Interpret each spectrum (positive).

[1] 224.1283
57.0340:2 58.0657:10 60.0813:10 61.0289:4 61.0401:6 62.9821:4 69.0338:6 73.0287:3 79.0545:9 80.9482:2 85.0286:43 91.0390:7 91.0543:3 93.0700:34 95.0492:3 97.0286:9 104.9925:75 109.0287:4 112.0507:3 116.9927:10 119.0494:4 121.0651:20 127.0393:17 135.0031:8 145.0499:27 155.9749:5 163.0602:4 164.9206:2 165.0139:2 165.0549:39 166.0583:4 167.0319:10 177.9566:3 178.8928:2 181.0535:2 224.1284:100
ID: Precursor loses C3H9N to 165.0549. Fragments with one fitting formula: 127.0393 C6H7O3+, 121.0651 C8H9O+, 109.0287 C6H5O2+, 97.0286 C5H5O2+, 93.0700 C7H9+, 91.0390 C3H7O3+, 85.0286 C4H5O2+, 79.0545 C6H7+, 69.0338 C4H5O+, 61.0289 C2H5O2+, 60.0813 C3H10N+, 58.0657 C3H8N+. Possible markers: 85.0286 (the acylcarnitine marker). Retention time: 0.3 min.

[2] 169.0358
70.0403:1 83.0606:1 96.0683:3 97.0762:1 98.0350:2[C3H4N3O+ (loss of C2HNO2)] 99.0191:1 100.1122:1 105.0372:1 109.0649:1 109.0763:5 123.0555:1 124.0873:13 125.0714:1 125.1077:1 126.0302:9[C4H4N3O2+ (loss of HNCO)] 126.1029:2 141.0411:23[C4H5N4O2+ (loss of CO)] 142.0445:1 144.0407:1 150.0914:1 151.0481:8 152.0094:7 152.0321:4 169.0359:100[precursor]
ID: Likely Uric acid, O=c1[nH]c(=O)c2[nH]c(O)nc2[nH]1 (C5H4N4O3, [M+H]+). Retention time: 0.3 min.
Candidates for C5H4N4O3 [M+H]+, with the chance of each: 85% Uric acid, O=c1[nH]c(=O)c2[nH]c(O)nc2[nH]1; 4% 2,4-dihydro-1H-pyrazolo[4,3-d]pyrimidine-3,5,7-trione, O=c1[nH]c(=O)c2[nH][nH]c(=O)c2[nH]1; 11% other

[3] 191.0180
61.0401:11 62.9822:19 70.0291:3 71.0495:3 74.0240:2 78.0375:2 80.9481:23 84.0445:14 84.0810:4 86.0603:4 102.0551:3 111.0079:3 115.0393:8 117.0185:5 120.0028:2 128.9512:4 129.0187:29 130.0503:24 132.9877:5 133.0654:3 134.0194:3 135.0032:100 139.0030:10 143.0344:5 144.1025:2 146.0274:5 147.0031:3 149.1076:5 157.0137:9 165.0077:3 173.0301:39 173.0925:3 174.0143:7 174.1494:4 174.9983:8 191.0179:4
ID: Ion formula C5H4N4NaO3+; adduct and structure open. Another ion of the same compound would help confirm this. Retention time: 0.3 min.

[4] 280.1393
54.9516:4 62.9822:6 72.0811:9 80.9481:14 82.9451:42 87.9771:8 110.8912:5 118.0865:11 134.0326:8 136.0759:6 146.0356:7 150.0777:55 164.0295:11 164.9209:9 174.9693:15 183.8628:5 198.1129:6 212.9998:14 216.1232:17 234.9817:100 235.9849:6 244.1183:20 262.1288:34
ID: Ion C11H22NO7+, likely [M+H]+ of C11H21NO7; structure open. Some main peaks are unassigned, so the spectrum may be mixed. Retention time: 0.3 min.

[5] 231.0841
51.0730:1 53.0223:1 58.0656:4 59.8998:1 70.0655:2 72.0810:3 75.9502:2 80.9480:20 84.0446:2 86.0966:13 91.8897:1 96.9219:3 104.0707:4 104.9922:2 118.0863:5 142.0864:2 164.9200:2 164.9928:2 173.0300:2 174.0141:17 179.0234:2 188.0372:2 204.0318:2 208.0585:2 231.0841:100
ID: Fragments with one fitting formula: 84.0446 C4H6NO+, 72.0810 C4H10N+, 70.0655 C4H8N+, 58.0656 C3H8N+. Retention time: 0.3 min.

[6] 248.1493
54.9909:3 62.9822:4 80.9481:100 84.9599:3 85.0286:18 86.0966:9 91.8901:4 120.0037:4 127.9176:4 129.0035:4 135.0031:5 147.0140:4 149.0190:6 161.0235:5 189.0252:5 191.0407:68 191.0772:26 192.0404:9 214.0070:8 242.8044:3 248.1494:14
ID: Best ion formula, uncertain: C11H22NO5+. Another ion of the same compound would help confirm this. Some main peaks are unassigned, so the spectrum may be mixed. Retention time: 0.4 min.

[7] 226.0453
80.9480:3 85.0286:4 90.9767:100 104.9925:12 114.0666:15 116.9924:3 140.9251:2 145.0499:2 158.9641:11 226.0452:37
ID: Likely inorganic or metal-containing ion. Retention time: 0.4 min.

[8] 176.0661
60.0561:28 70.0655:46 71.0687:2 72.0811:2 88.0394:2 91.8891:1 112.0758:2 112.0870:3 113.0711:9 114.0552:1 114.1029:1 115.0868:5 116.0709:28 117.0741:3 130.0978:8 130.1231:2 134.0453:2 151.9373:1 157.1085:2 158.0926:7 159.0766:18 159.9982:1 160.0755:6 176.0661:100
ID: Best ion formula, uncertain: C5H10N3O4+. This scan alone may not settle the call. Retention time: 0.4 min.

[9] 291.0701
80.9481:3 82.9450:3 96.9219:2 159.0279:100[C5H4N4NaO+] 160.0254:3 160.0313:6 161.0325:3 176.0661:44[C5H10N3O4+] 291.0705:11[precursor]
ID: Likely Inosine, O=c1nc[nH]c2c1ncn2C1OC(CO)C(O)C1O (C10H12N4O5, [M+Na]+). Retention time: 0.4 min.
Candidates for C10H12N4O5 [M+Na]+, with the chance of each: 82% Inosine, O=c1nc[nH]c2c1ncn2C1OC(CO)C(O)C1O; 3% Allopurinol riboside, OCC1OC(n2ncc3c(O)ncnc32)C(O)C1O; 15% other

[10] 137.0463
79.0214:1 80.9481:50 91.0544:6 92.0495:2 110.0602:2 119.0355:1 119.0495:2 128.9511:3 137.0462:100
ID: Ion formula C5H5N4O+; adduct and structure open. Retention time: 0.4 min.

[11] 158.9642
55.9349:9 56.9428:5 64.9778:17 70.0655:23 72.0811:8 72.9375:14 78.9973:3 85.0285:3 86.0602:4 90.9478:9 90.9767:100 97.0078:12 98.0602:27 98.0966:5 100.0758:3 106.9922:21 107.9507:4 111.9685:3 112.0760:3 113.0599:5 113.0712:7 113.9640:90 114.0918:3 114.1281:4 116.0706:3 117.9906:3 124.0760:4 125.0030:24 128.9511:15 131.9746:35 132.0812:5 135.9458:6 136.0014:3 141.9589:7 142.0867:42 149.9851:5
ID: Likely inorganic or metal-containing ion. Retention time: 0.4 min.

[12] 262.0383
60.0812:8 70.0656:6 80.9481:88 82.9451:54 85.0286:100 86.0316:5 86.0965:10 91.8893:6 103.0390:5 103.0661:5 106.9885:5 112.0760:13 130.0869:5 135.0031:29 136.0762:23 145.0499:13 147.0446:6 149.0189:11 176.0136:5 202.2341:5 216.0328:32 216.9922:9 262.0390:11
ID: Tentatively tyrosine O-sulfate, NC(Cc1ccc(OS(=O)(=O)O)cc1)C(=O)O (C9H11NO6S, [M+H]+). Retention time: 0.4 min.

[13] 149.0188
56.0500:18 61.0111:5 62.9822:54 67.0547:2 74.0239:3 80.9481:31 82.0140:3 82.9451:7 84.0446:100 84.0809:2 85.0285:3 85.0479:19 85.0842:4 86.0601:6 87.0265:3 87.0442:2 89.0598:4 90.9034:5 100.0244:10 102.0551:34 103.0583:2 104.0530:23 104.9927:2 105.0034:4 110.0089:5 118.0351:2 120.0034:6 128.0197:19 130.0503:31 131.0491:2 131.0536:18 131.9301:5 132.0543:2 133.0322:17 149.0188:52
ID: Unassigned. Retention time: 0.4 min.

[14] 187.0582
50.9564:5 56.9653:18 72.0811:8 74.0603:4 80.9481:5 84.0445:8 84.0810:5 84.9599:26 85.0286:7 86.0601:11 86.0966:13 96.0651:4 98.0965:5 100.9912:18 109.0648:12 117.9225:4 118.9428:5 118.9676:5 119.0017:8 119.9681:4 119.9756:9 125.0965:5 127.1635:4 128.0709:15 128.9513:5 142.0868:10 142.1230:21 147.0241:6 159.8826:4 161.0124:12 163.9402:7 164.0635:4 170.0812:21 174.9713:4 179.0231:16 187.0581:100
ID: Fragments with one fitting formula: 109.0648 C7H9O+, 84.0445 C4H6NO+. Possible markers: 84.0445 (glutamate or glutamine fragment). Retention time: 0.4 min.

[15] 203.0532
60.0812:18 70.0654:3 80.9480:2 82.9450:4 85.0285:100[C4H5O2+] 86.0966:8 116.0706:2 128.9509:3 135.0033:5 144.0659:4 144.1021:3 145.0499:15[C6H9O4+ (loss of H3NaO2)] 169.0859:2 203.0531:68[precursor]
ID: Best ion formula, uncertain: C6H12NaO6+. Retention time: 0.4 min.

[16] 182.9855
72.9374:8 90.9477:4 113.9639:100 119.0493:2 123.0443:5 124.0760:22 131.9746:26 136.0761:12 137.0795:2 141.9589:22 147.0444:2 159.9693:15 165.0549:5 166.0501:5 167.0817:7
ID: Likely inorganic or metal-containing ion. Retention time: 0.4 min.

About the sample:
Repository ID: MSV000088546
